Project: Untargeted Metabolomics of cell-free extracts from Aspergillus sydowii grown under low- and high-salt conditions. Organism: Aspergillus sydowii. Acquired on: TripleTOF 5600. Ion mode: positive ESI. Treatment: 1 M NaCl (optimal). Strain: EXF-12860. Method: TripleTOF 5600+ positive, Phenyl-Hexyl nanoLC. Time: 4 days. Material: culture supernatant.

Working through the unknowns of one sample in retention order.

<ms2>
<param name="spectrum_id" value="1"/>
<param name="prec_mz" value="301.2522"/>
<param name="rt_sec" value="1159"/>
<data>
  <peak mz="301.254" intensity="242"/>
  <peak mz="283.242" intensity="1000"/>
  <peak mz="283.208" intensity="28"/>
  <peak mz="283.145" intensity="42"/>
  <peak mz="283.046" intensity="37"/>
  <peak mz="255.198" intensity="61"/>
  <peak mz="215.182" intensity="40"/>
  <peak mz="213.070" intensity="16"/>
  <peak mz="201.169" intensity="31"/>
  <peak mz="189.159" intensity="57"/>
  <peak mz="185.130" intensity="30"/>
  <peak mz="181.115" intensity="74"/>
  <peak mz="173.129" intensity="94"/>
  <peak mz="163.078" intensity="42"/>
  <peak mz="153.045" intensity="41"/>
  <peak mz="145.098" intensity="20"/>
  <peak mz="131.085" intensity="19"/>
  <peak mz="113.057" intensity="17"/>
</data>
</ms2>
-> Composition C21H33O+; not identified further. Confidence 0.92.
Structure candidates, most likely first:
3alpha-hydroxy-5alpha-pregnan-20-one, CC(=O)C1CCC2C3CCC4CC(O)CCC4(C)C3CCC12C as [M+H-H2O]+ (0.30)
C=CC1=CCC2C3CCC4CC(O)CCC4(C)C3CCC12C as [M+H]+ (0.07)
5alpha-Pregn-2-en-20-one, CC(=O)C1CCC2C3CCC4CC=CCC4(C)C3CCC12C as [M+H]+ (0.06)
CCC1CCCC2(C)C1=CCC1C3CCC(=O)C3(C)CCC12 as [M+H]+ (0.05)
not listed (0.52)
Peaks:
301.254 C21H33O+ precursor
283.242 C21H31+ (loss of H2O)

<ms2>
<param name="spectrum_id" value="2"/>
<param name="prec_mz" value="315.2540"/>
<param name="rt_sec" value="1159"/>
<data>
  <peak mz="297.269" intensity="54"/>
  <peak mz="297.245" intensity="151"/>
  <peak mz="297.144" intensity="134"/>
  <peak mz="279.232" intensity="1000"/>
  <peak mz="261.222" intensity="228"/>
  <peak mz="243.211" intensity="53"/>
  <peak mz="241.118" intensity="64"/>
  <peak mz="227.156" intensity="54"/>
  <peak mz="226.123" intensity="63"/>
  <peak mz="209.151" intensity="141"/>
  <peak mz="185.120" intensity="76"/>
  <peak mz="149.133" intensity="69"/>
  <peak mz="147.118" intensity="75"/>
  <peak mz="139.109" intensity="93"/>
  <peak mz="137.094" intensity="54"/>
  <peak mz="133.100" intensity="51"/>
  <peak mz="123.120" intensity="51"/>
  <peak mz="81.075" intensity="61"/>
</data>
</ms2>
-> C18H35O4+; most likely C18H34O4 as [M+H]+. No structure assigned. Confidence 0.85.
Peaks:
297.245 C18H33O3+ (loss of H2O)
279.232 C18H31O2+ (loss of 2 H2O)
261.222 C18H29O+ (loss of 3 H2O)
243.211 C18H27+ (loss of H8O4)
149.133 C11H17+
147.118 C11H15+
133.100 C10H13+

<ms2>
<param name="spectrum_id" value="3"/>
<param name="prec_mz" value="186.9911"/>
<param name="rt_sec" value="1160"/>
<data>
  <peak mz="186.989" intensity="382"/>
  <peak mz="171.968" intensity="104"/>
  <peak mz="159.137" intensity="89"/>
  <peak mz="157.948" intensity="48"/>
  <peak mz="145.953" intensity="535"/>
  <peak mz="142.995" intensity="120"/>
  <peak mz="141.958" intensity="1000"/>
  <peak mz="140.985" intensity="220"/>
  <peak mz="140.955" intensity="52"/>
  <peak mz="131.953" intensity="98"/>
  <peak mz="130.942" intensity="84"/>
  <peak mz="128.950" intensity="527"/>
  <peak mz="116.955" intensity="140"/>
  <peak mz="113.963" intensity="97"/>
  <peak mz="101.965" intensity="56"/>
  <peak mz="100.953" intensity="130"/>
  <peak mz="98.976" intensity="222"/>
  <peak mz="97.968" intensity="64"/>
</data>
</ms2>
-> Reads as inorganic or metal-containing ion. Confidence 0.80.

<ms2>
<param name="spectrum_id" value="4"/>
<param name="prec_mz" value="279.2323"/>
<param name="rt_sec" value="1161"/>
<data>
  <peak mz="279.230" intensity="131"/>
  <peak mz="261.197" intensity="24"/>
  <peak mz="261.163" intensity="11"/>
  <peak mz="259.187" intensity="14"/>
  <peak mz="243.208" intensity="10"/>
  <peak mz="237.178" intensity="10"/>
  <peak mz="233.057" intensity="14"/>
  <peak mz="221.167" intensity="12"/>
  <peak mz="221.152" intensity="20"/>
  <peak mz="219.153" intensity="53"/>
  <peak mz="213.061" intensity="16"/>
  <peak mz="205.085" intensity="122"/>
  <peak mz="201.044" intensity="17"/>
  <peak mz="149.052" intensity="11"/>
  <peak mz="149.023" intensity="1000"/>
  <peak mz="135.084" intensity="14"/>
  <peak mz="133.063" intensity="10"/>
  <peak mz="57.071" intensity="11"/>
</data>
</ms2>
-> Composition C18H31O2+; not identified further. This scan alone may not settle the call. Some main peaks are unassigned, so the spectrum may be mixed.

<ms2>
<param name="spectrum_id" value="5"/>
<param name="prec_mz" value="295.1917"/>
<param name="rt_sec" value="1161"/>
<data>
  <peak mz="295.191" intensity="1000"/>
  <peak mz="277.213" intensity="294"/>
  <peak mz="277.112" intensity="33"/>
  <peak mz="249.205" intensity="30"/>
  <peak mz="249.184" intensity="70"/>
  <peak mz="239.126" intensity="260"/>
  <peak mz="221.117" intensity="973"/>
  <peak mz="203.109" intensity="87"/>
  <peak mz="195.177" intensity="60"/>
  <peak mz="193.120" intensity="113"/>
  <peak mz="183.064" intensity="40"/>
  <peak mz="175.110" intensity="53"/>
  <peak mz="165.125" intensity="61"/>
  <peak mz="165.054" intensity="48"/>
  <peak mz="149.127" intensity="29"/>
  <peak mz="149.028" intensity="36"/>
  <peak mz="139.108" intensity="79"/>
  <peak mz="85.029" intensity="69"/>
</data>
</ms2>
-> C17H27O4+; most likely C17H26O4 as [M+H]+. No structure assigned. Confidence 0.84.
Peaks:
295.191 C17H27O4+ precursor
249.184 C16H25O2+ (loss of CH2O2)
239.126 C13H19O4+ (loss of C4H8)
221.117 C13H17O3+ (loss of C4H10O)
183.064 C9H11O4+
175.110 C12H15O+
165.054 C9H9O3+
85.029 C4H5O2+

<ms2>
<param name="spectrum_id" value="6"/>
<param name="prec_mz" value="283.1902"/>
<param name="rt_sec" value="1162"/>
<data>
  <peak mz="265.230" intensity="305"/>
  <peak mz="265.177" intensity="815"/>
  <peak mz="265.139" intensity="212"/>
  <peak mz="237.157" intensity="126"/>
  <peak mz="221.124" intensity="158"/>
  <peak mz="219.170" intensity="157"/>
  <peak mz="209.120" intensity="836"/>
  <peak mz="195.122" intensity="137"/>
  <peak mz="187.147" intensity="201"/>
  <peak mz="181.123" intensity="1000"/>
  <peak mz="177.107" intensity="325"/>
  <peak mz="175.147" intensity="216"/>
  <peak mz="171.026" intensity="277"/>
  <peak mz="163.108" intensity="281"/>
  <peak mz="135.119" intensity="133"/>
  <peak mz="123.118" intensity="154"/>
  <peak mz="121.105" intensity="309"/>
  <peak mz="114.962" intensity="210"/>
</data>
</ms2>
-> C16H27O4+; most likely C16H26O4 as [M+H]+. No structure assigned.

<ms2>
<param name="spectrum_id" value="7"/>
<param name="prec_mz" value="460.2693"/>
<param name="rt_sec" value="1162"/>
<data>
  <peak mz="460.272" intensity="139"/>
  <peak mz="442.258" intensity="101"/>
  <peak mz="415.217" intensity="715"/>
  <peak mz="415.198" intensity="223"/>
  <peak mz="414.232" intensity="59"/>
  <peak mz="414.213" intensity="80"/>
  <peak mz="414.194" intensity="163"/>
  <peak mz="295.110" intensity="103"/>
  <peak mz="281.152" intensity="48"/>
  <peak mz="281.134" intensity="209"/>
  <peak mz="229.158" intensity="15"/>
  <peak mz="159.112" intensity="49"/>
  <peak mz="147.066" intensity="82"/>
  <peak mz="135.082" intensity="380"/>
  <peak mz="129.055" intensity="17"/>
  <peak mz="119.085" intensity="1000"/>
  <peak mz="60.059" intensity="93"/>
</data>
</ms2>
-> Ion formula probably C26H38NO6+. Confidence 0.59.
Peaks:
460.272 C26H38NO6+ precursor
442.258 C26H36NO5+ (loss of H2O)
414.232 C24H32NO5+ (loss of C2H6O)
281.152 C19H21O2+
147.066 C6H11O4+
135.082 C9H11O+
119.085 C9H11+

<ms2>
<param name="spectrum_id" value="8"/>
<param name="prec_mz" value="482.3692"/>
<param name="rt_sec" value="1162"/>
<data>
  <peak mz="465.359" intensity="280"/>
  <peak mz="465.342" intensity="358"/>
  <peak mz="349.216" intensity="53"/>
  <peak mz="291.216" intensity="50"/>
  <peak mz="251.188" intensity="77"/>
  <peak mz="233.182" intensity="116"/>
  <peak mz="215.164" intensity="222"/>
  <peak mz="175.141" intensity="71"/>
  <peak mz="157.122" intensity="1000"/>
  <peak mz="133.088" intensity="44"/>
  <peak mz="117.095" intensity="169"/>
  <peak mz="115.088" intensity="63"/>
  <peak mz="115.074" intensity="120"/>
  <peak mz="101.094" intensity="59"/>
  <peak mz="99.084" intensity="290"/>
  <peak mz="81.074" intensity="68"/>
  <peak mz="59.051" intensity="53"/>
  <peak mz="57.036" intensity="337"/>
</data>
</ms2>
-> C24H52NO8+; most likely C24H48O8 as [M+NH4]+. No structure assigned. This scan alone may not settle the call. Confidence 0.91.
Structure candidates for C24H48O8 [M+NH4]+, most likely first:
CCC(C)(C)C(=O)OCCCOCCCOCCCOCCCOCCCOCCCO (0.09)
C=CCOCC(C)OCC(C)OCC(C)OCC(C)OCC(C)OCC(C)OCC(C)O (in silico) (0.08)
not listed (0.83)
Peaks:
465.342 C24H49O8+ (loss of NH3)
291.216 C15H31O5+
215.164 C12H23O3+
157.122 C9H17O2+

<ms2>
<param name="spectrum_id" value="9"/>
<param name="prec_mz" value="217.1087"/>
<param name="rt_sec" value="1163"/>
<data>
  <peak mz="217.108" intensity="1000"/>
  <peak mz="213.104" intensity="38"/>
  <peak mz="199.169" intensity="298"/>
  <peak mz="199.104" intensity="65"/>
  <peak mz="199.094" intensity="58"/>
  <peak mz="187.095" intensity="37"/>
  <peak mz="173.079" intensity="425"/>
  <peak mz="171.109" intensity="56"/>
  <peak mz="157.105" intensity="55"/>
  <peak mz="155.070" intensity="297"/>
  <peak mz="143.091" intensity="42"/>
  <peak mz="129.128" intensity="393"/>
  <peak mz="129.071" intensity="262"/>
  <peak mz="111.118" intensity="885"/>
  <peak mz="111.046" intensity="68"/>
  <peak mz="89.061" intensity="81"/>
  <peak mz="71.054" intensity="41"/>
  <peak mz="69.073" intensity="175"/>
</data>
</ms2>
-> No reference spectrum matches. No confident formula. Small ions: 111.118 C8H15+, 89.061 C4H9O2+.

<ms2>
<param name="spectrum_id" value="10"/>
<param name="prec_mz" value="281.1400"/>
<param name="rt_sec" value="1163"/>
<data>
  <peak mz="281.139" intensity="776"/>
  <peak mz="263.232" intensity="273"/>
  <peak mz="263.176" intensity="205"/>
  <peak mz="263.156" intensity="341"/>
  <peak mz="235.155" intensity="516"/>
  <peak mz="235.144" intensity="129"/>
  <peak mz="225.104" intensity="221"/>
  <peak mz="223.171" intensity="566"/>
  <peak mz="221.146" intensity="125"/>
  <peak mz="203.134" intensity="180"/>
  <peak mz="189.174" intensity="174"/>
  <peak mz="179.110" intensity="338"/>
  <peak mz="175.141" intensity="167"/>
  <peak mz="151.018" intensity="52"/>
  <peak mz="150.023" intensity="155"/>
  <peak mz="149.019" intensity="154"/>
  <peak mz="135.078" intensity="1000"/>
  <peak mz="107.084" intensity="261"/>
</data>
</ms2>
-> Ion formula probably C15H21O5+. This scan alone may not settle the call.

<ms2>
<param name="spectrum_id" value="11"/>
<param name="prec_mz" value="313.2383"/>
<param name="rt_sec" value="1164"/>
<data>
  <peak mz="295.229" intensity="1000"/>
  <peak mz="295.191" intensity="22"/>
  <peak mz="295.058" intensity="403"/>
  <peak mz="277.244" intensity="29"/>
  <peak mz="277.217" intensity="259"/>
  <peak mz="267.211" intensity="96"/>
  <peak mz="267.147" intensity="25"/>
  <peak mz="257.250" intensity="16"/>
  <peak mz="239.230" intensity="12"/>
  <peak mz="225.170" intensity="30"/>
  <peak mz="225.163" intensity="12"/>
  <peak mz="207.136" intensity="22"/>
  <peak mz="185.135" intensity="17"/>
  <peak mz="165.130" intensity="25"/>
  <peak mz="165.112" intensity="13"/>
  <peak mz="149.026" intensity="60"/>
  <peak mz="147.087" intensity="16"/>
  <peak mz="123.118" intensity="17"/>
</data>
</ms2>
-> C18H33O4+; most likely C18H32O4 as [M+H]+. No structure assigned. Confidence 0.79.
Peaks:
295.229 C18H31O3+ (loss of H2O)
277.217 C18H29O2+ (loss of 2 H2O)

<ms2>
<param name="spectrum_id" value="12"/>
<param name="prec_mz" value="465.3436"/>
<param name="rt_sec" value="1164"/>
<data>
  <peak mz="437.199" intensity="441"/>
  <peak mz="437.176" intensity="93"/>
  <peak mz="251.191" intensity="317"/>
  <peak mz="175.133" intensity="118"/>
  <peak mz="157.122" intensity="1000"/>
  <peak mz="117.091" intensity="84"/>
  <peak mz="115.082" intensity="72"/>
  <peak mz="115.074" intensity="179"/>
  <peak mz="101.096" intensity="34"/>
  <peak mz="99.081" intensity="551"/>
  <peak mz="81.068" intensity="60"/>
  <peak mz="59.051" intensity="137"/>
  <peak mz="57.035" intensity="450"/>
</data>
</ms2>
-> Ion formula probably C24H49O8+. Another ion of the same compound would help confirm this. Confidence 0.79.
Peaks:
175.133 C9H19O3+
157.122 C9H17O2+
117.091 C6H13O2+
99.081 C6H11O+

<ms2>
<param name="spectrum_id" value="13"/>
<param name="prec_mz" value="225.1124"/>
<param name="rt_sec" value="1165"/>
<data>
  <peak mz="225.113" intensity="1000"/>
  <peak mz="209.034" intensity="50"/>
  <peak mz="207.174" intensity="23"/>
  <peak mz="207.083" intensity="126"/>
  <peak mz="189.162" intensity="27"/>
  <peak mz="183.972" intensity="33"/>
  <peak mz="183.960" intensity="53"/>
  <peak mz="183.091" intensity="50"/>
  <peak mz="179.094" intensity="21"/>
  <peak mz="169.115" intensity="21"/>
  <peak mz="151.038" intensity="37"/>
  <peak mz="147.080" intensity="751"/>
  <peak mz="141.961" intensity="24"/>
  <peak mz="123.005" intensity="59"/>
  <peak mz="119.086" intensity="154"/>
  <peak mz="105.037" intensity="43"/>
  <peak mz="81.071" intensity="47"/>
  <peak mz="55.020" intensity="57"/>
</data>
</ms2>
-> C12H17O4+; most likely C12H16O4 as [M+H]+. No structure assigned. Confidence 0.79.
Peaks:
225.113 C12H17O4+ precursor
151.038 C8H7O3+ (loss of C4H10O)
147.080 C10H11O+ (loss of C2H6O3)
119.086 C9H11+
81.071 C6H9+

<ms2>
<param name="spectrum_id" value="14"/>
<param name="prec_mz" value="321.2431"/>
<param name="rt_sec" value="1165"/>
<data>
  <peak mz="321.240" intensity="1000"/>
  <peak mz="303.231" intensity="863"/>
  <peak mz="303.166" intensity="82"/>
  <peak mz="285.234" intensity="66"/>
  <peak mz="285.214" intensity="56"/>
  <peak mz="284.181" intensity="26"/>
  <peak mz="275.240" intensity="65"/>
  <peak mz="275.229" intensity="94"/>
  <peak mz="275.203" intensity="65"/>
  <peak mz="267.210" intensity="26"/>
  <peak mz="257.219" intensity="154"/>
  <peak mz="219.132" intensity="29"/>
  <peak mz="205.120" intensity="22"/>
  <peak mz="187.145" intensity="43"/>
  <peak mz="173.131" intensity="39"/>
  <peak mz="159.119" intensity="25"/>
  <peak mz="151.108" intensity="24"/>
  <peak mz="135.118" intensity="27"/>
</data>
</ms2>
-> C20H33O3+; most likely C20H32O3 as [M+H]+. No structure assigned. Confidence 0.83.
Peaks:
321.240 C20H33O3+ precursor
303.231 C20H31O2+ (loss of H2O)
275.203 C18H27O2+ (loss of C2H6O)
173.131 C13H17+

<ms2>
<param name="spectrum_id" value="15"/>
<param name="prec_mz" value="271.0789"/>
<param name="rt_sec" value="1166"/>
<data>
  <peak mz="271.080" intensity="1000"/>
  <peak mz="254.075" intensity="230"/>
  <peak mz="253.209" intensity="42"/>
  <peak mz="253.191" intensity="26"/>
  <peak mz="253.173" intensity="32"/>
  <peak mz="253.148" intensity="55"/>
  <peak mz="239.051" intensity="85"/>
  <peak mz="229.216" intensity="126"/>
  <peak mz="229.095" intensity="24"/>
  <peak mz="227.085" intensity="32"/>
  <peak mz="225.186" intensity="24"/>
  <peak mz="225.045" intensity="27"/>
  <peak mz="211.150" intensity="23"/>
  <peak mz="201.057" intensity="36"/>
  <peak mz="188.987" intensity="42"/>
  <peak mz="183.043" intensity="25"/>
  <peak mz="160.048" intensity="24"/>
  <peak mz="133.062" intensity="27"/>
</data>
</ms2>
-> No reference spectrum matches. No confident formula. Losses from the precursor: CH4O to 239.051.

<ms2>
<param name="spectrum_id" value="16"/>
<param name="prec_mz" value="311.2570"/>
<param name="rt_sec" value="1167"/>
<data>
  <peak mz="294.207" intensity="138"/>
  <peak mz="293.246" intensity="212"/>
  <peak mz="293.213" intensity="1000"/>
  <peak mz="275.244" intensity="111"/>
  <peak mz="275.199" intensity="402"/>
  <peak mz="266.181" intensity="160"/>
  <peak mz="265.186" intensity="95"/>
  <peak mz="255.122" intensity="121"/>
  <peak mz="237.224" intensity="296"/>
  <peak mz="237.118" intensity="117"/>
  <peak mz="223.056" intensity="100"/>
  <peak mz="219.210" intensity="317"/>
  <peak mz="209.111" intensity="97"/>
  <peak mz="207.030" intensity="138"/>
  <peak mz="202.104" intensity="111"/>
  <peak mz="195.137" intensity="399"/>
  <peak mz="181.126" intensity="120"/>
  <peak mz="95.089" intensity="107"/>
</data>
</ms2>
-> Ion formula probably C19H35O3+.

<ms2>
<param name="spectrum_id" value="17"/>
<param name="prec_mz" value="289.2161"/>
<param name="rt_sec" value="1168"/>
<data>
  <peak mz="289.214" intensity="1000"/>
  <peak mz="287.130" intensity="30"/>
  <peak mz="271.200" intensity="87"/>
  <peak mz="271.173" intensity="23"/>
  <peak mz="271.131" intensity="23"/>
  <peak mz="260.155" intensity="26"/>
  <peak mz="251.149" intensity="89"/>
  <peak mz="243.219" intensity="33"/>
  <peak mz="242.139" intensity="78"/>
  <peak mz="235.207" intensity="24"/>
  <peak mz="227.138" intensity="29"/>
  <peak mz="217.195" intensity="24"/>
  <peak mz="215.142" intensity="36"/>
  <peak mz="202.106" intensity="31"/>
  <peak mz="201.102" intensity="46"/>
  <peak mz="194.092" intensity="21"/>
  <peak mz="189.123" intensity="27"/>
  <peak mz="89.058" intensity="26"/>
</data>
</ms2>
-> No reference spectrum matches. No confident formula.

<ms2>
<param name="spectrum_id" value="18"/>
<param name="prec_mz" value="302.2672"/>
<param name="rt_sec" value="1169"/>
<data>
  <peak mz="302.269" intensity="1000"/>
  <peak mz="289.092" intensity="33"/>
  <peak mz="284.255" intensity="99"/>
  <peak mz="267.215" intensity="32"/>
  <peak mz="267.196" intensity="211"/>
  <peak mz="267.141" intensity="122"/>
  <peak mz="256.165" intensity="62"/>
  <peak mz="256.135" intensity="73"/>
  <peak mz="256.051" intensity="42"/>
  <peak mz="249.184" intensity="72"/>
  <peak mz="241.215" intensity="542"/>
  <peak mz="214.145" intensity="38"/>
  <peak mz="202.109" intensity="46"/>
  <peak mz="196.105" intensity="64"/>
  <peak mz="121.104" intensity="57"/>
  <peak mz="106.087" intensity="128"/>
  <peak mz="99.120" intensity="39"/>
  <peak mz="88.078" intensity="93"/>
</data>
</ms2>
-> Ion formula probably C17H36NO3+.

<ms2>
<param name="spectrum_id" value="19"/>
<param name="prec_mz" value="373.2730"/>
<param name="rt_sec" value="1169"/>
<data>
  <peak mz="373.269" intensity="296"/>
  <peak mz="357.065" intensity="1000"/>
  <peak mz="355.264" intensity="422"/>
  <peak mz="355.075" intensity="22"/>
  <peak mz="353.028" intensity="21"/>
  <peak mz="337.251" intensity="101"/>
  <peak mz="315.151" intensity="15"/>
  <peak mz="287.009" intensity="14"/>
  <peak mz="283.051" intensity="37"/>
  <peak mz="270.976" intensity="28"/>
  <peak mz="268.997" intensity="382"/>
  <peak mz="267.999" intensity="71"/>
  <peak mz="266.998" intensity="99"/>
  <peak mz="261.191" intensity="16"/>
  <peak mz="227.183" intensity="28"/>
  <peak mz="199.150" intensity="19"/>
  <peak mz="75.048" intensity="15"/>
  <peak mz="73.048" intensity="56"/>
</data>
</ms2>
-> Ion formula probably C24H37O3+. Some main peaks are unassigned, so the spectrum may be mixed.

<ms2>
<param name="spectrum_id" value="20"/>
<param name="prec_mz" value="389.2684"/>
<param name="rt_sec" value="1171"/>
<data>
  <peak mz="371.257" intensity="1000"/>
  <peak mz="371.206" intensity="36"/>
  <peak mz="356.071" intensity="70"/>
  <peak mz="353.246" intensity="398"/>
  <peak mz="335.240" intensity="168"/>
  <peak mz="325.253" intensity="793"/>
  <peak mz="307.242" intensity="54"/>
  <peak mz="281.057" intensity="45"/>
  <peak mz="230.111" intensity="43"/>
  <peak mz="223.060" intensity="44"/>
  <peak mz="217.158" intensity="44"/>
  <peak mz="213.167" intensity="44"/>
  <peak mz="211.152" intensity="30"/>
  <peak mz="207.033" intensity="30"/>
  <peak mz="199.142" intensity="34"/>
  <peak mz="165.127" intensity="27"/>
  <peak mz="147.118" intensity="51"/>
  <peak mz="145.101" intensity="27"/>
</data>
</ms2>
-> [M+H]+ of C24H36O4; best candidate, uncertain: 3,12-Diketocholanic acid, CC(CCC(=O)O)C1CCC2C3CCC4CC(=O)CCC4(C)C3CC(=O)C12C. Likely class: Steroids and steroid derivatives. Confidence 0.66.
Structure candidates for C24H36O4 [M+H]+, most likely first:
3,12-Diketocholanic acid, CC(CCC(=O)O)C1CCC2C3CCC4CC(=O)CCC4(C)C3CC(=O)C12C (0.66)
3,7-Diketocholanic acid, CC(CCC(=O)O)C1CCC2C3C(=O)CC4CC(=O)CCC4(C)C3CCC12C (0.04)
not listed (0.30)
Peaks:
371.257 C24H35O3+ (loss of H2O)
353.246 C24H33O2+ (loss of 2 H2O)
335.240 C24H31O+ (loss of 3 H2O)
325.253 C23H33O+ (loss of CH2O2 + H2O)
307.242 C23H31+ (loss of CH6O4)
217.158 C15H21O+
147.118 C11H15+

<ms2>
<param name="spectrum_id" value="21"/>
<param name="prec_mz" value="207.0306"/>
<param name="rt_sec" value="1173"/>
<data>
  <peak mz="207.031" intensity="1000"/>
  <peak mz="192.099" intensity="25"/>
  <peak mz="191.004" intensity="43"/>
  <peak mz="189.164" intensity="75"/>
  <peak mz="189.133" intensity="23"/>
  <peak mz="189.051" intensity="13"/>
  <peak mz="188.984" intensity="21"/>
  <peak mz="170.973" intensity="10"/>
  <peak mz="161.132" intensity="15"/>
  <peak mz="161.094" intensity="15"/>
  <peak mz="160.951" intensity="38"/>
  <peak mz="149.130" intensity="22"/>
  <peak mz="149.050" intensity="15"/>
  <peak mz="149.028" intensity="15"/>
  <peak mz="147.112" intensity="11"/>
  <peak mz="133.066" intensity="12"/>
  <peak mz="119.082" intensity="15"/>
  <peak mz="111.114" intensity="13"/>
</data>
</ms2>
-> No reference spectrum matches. No confident formula.

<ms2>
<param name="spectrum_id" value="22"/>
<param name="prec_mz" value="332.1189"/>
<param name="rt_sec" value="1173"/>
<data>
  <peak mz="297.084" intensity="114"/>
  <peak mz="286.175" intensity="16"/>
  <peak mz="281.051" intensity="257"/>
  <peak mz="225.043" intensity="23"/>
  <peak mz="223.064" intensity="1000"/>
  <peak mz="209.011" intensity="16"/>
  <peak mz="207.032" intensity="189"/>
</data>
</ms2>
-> Reads as siloxane background ion. Confidence 0.95.

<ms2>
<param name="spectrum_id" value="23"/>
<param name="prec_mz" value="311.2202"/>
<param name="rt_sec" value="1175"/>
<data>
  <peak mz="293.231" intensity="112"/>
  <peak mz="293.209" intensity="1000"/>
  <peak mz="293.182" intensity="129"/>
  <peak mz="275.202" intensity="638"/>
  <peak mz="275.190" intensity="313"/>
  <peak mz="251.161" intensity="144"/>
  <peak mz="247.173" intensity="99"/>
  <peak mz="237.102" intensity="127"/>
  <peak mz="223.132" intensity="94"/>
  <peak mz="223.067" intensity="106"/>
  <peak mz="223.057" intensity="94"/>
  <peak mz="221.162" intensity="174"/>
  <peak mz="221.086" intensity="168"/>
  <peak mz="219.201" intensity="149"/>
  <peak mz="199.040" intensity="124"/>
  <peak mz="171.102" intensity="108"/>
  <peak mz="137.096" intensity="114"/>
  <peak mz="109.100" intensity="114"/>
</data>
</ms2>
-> C18H31O4+; most likely C18H30O4 as [M+H]+. No structure assigned. Confidence 0.79.
Peaks:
293.209 C18H29O3+ (loss of H2O)
275.202 C18H27O2+ (loss of 2 H2O)
223.132 C13H19O3+ (loss of C5H12O)
171.102 C9H15O3+
137.096 C9H13O+
109.100 C8H13+

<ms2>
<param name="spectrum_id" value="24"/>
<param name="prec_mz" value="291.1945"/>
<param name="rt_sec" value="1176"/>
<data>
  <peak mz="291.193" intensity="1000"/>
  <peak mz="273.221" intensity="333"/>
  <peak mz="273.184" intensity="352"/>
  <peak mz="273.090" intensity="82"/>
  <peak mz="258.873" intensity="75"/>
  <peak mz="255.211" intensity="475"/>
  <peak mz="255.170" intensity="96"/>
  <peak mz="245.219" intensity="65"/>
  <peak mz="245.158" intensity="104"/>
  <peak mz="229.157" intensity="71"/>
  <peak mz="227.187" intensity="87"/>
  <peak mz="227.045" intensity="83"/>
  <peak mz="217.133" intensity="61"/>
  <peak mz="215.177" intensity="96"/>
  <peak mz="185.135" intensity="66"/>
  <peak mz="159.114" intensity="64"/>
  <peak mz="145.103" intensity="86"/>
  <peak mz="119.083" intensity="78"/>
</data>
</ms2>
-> Ion formula probably C18H27O3+.

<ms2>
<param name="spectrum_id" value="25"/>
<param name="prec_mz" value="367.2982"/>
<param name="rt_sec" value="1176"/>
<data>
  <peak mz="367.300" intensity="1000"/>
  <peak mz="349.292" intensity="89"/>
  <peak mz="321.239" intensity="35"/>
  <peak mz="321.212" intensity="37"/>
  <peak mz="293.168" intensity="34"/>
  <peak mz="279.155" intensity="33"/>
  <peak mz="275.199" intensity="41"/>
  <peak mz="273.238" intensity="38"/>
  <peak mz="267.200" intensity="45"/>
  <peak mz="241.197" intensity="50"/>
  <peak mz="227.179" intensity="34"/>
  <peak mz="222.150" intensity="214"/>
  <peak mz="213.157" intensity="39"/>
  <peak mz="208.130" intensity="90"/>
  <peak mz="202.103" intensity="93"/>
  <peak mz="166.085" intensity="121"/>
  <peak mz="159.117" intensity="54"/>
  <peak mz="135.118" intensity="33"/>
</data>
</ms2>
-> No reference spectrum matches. No confident formula. Small ions: 159.117 C12H15+, 135.118 C10H15+.
